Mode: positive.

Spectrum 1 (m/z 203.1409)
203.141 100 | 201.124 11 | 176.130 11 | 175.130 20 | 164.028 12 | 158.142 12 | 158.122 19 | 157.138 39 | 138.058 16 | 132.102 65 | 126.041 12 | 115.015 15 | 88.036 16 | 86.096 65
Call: Likely formula C9H18N2O3 ([M+H]+, ion C9H19N2O3+). It comes off at 80 s.

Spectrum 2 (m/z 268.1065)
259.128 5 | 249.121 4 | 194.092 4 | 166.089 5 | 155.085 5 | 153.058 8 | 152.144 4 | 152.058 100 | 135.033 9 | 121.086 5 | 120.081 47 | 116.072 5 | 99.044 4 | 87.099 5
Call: Tentatively 2'-Deoxyguanosine, N=c1nc(O)c2ncn(C3CC(O)C(CO)O3)c2[nH]1 (C10H13N5O4, [M+H]+). Confidence 0.56. It comes off at 80 s.
Ranked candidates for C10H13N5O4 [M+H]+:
2'-Deoxyguanosine, N=c1nc(O)c2ncn(C3CC(O)C(CO)O3)c2[nH]1: 56%
Nc1nc(=O)c2ncn(C3OC(CO)CC3O)c2[nH]1: 4%
not listed: 40%
Peak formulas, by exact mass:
99.044 = C5H7O2+
116.072 = C5H10NO2+
120.081 = C8H10N+
152.058 = C5H6N5O+

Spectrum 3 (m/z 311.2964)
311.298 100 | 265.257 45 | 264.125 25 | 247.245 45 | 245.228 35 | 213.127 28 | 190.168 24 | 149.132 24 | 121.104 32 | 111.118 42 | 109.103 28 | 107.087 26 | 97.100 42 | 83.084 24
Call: Tentatively the lipid FA 18:1 ethyl ester (C20H38O2, [M+H]+). It comes off at 81 s.

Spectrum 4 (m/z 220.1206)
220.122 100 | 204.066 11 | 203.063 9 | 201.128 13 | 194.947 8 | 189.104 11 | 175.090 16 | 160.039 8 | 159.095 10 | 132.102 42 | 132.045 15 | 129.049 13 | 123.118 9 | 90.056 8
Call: Fragments with one fitting formula: 90.056 C3H8NO2+. It comes off at 81 s.

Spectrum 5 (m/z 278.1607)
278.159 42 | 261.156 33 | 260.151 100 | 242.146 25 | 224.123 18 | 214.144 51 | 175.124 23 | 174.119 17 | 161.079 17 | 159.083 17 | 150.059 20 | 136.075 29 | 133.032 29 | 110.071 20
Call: Composition C12H24NO6+; not identified further. A better scan would help confirm this. It comes off at 81 s.

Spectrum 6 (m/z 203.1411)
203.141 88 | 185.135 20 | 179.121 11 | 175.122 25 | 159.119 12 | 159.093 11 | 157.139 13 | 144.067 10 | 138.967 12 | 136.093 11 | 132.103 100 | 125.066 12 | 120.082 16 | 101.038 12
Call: Likely formula C9H18N2O3 ([M+H]+, ion C9H19N2O3+). Confidence 0.82. It comes off at 82 s.
Peak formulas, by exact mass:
101.038 = C8H5+
120.082 = C8H10N+ (CH9NO3 lost)
132.103 = C6H14NO2+ (C3H5NO lost)
144.067 = C6H10NO3+ (C3H9N lost)
203.141 = C9H19N2O3+ precursor

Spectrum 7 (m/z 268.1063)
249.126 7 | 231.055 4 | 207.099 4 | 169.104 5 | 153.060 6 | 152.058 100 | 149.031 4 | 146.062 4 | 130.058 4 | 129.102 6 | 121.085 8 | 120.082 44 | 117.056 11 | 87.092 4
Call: Tentatively 2'-Deoxyguanosine, N=c1nc(O)c2ncn(C3CC(O)C(CO)O3)c2[nH]1 (C10H13N5O4, [M+H]+). Likely class: Purine nucleosides. Confidence 0.55. It comes off at 82 s.
Ranked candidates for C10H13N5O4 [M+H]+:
2'-Deoxyguanosine, N=c1nc(O)c2ncn(C3CC(O)C(CO)O3)c2[nH]1: 55%
Nc1nc(=O)c2ncn(C3OC(CO)CC3O)c2[nH]1: 4%
not listed: 41%
Peak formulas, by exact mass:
117.056 = C5H9O3+
120.082 = C8H10N+
152.058 = C5H6N5O+

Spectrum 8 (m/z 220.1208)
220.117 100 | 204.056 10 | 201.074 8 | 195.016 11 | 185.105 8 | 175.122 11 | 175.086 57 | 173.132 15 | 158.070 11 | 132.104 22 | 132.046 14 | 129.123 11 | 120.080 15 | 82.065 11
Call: Tentative composition C9H18NO5+. A better scan would help confirm this. Confidence 0.82. It comes off at 83 s.
Ranked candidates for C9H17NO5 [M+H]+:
pantothenic acid, CC(C)(CO)C(O)C(=O)NCCC(=O)O: 19%
not listed: 81%
Peak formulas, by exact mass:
82.065 = C5H8N+
120.080 = C8H10N+
132.046 = C8H6NO+ (CH12O4 lost)
132.104 = C6H14NO2+ (C3H4O3 lost)
220.117 = C9H18NO5+ precursor

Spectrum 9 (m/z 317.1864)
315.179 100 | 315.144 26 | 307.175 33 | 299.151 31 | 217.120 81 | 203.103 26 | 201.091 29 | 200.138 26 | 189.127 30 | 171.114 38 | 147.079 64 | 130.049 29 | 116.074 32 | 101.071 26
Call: Tentative composition C13H25N4O5+. A better scan would help confirm this. Confidence 0.61. It comes off at 83 s.
Peak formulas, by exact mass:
101.071 = C4H9N2O+
130.049 = C5H8NO3+
171.114 = C8H15N2O2+
200.138 = C9H18N3O2+
203.103 = C8H15N2O4+
217.120 = C9H17N2O4+

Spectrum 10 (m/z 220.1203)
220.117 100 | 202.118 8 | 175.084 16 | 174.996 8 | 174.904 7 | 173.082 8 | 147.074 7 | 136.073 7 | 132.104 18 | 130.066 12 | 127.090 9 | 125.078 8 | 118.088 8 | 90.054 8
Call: Tentative composition C9H18NO5+. A better scan would help confirm this. It comes off at 84 s.

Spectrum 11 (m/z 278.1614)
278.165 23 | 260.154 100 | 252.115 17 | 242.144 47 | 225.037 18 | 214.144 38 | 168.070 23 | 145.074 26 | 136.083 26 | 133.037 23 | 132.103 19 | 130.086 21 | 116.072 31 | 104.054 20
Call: Composition C12H24NO6+; not identified further. A better scan would help confirm this. It comes off at 84 s.

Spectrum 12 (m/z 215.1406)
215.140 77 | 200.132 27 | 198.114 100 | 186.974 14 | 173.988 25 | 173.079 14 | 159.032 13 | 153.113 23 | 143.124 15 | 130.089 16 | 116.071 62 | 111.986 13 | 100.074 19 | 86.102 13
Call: Composition C10H19N2O3+; not identified further. A better scan would help confirm this. It comes off at 85 s.

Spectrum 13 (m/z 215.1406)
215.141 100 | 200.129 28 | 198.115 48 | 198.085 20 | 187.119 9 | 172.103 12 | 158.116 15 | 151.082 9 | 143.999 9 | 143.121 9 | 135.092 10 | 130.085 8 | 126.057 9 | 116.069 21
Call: Tentative composition C10H19N2O3+. It comes off at 86 s.

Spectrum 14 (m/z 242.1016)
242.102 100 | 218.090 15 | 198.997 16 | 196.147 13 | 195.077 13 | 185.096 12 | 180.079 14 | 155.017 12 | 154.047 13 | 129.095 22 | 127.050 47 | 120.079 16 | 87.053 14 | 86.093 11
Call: Tentative composition C11H16NO5+. A better scan would help confirm this. It comes off at 86 s.

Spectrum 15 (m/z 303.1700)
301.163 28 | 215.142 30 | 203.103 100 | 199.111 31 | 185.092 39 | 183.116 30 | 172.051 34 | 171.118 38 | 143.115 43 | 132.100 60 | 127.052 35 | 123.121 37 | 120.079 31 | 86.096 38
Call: Fragments with one fitting formula: 86.096 C5H12N+. Often a marker: 86.096 (leucine or isoleucine immonium); isomers are possible. It comes off at 86 s.

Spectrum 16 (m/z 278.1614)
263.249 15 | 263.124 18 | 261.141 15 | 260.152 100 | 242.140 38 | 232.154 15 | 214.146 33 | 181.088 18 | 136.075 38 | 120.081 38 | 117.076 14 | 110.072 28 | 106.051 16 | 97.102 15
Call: Likely formula C12H23NO6 ([M+H]+, ion C12H24NO6+). A better scan would help confirm this. Confidence 0.90. It comes off at 87 s.
Peak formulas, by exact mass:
97.102 = C7H13+
106.051 = C3H8NO3+
120.081 = C8H10N+
136.075 = C8H10NO+
181.088 = C10H13O3+ (C2H11NO3 lost)
214.146 = C11H20NO3+ (CH2O2 + H2O lost)
232.154 = C11H22NO4+ (CH2O2 lost)
242.140 = C12H20NO4+ (2 H2O lost)
260.152 = C12H22NO5+ (H2O lost)

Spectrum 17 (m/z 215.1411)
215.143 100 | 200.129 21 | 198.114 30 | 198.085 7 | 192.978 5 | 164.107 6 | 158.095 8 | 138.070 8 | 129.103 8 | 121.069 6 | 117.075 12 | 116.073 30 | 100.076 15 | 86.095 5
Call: Composition C10H19N2O3+; not identified further. A better scan would help confirm this. It comes off at 88 s.

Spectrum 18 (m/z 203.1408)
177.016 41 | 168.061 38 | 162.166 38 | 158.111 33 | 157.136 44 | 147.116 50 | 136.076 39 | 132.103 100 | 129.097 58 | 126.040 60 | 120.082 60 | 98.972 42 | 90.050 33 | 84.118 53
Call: Mass differences fit CH2O2 to 157.136. It comes off at 88 s.

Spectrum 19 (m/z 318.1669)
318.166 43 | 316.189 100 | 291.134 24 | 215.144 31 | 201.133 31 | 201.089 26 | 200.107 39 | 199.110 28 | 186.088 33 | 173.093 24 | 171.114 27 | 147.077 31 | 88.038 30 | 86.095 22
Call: Composition C13H24N3O6+; not identified further. A better scan would help confirm this. It comes off at 88 s.

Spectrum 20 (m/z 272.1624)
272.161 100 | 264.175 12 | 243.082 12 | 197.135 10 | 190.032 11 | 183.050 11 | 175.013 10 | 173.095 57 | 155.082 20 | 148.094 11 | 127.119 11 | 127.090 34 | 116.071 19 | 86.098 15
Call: Likely formula C12H21N3O4 ([M+H]+, ion C12H22N3O4+). A better scan would help confirm this. Confidence 0.77. It comes off at 89 s.
Ranked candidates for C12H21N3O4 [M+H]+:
Gly-Pro-Val, CC(C)C(NC(=O)C1CCCN1C(=O)CN)C(=O)O: 15%
not listed: 85%
Peak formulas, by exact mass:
86.098 = C5H12N+
116.071 = C5H10NO2+
155.082 = C7H11N2O2+
272.161 = C12H22N3O4+ precursor

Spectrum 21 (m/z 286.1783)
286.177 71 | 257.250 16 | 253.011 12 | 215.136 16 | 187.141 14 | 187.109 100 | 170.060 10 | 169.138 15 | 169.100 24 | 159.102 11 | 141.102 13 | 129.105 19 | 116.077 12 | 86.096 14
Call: Tentatively Ala-Pro-Val, CC(N)C(=O)N1CCCC1C(=O)NC(C(=O)O)C(C)C or a related isomer (C13H23N3O4, [M+H]+). A better scan would help confirm this. Confidence 0.53. It comes off at 89 s.
Ranked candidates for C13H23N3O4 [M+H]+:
Ala-Pro-Val, CC(N)C(=O)N1CCCC1C(=O)NC(C(=O)O)C(C)C: 53%
not listed: 47%
Peak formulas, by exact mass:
86.096 = C5H12N+
129.105 = C6H13N2O+
141.102 = C7H13N2O+
159.102 = C8H15O3+
169.100 = C8H13N2O2+
187.109 = C8H15N2O3+ (C5H9NO lost)
286.177 = C13H24N3O4+ precursor

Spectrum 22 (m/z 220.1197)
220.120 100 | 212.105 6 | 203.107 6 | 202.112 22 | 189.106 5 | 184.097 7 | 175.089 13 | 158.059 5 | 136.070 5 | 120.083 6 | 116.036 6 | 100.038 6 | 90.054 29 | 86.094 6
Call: Tentatively pantothenic acid, CC(C)(CO)C(O)C(=O)NCCC(=O)O (C9H17NO5, [M+H]+). It comes off at 90 s.

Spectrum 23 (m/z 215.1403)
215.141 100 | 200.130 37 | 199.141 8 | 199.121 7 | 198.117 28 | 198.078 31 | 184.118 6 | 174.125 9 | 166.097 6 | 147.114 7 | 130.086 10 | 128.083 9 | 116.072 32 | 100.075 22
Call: Tentative composition C10H19N2O3+. A better scan would help confirm this. It comes off at 91 s.

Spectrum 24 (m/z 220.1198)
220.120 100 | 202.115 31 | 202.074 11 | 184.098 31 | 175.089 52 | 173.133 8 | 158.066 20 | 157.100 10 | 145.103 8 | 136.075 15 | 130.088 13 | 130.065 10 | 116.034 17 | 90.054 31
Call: Tentative composition C9H18NO5+. It comes off at 91 s.

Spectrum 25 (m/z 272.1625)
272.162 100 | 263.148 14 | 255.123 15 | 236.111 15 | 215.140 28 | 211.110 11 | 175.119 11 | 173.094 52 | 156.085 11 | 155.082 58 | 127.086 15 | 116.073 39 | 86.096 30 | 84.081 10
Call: Likely formula C12H21N3O4 ([M+H]+, ion C12H22N3O4+). A better scan would help confirm this. Confidence 0.76. It comes off at 92 s.
Peak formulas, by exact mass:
84.081 = C5H10N+
86.096 = C5H12N+
116.073 = C5H10NO2+
127.086 = C6H11N2O+
155.082 = C7H11N2O2+
173.094 = C7H13N2O3+ (C5H9NO lost)
211.110 = C10H15N2O3+ (C2H7NO lost)
215.140 = C10H19N2O3+ (C2H3NO lost)
272.162 = C12H22N3O4+ precursor

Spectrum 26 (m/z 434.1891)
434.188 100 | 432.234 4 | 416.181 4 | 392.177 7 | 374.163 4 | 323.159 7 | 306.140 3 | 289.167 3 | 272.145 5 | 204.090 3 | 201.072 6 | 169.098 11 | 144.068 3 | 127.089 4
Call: Likely formula C17H31N5O4S2 ([M+H]+, ion C17H32N5O4S2+). A better scan would help confirm this. Confidence 0.74. It comes off at 92 s.
Peak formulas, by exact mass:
127.089 = C6H11N2O+
144.068 = C6H10NO3+
169.098 = C8H13N2O2+
272.145 = C12H22N3O2S+
323.159 = C12H27N4O2S2+
392.177 = C15H30N5O3S2+ (C2H2O lost)
416.181 = C17H30N5O3S2+ (H2O lost)
434.188 = C17H32N5O4S2+ precursor

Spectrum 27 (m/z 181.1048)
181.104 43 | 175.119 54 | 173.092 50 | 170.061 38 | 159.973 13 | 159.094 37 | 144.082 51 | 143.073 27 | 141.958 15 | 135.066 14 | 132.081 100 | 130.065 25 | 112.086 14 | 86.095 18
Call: Fragments with one fitting formula: 86.095 C5H12N+. Often a marker: 86.095 (leucine or isoleucine immonium); isomers are possible. It comes off at 92 s.

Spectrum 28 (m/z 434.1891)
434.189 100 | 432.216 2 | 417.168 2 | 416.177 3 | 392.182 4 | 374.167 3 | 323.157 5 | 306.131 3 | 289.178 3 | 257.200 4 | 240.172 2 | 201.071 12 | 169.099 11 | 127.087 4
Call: Likely formula C17H31N5O4S2 ([M+H]+, ion C17H32N5O4S2+). A better scan would help confirm this. Confidence 0.74. It comes off at 94 s.
Peak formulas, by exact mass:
127.087 = C6H11N2O+
169.099 = C8H13N2O2+
240.172 = C12H22N3O2+
257.200 = C12H25N4O2+
289.178 = C14H29N2S2+
374.167 = C15H28N5O2S2+ (C2H4O2 lost)
392.182 = C15H30N5O3S2+ (C2H2O lost)
416.177 = C17H30N5O3S2+ (H2O lost)
417.168 = C17H29N4O4S2+ (NH3 lost)
434.189 = C17H32N5O4S2+ precursor

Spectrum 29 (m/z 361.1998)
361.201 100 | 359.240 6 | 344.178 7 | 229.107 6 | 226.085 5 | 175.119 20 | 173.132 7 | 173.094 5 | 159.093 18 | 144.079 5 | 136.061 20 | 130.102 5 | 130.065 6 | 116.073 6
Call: Likely formula C17H24N6O3 ([M+H]+, ion C17H25N6O3+). Confidence 0.75. It comes off at 94 s.
Ranked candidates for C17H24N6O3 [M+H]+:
tryptophylarginine, NC(N)=NCCCC(NC(=O)C(N)Cc1c[nH]c2ccccc12)C(=O)O: 38%
N=C(N)NCCCC(N)C(=O)NC(Cc1c[nH]c2ccccc12)C(=O)O: 6%
NC(N)=NCCCC(N)C(=O)OC(=O)C(N)Cc1c[nH]c2ccccc12: 5%
not listed: 51%
Peak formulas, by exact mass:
116.073 = C5H10NO2+
130.065 = C9H8N+
136.061 = C5H6N5+
159.093 = C10H11N2+
173.094 = C7H13N2O3+
173.132 = C13H17+
175.119 = C6H15N4O2+
229.107 = C7H13N6O3+
361.201 = C17H25N6O3+ precursor

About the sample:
Organism: Mus musculus
Mass spectrometer: maXis
Preparation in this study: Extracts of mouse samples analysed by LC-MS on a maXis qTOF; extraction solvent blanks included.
Run details: genotype: Rag1 knockout; model: MUP-uPA
Dataset: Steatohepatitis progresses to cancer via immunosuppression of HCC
Keywords: HCC, NAFLD, NASH
Repository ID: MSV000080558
